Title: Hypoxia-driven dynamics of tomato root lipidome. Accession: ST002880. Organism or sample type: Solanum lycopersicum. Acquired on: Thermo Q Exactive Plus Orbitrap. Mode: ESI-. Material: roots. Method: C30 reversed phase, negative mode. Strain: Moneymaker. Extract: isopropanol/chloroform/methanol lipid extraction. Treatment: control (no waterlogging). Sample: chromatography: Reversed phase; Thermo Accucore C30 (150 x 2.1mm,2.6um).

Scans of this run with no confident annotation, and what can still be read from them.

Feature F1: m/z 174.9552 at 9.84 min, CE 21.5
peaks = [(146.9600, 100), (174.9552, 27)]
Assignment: Reads as inorganic or metal-containing ion. A better scan would help confirm this.

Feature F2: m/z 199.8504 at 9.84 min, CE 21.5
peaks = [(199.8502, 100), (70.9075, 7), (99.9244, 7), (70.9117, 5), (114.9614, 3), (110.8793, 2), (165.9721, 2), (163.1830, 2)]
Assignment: Reads as inorganic or metal-containing ion. A better scan would help confirm this.

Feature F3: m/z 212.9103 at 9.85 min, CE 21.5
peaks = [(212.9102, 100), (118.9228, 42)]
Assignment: Reads as inorganic or metal-containing ion.
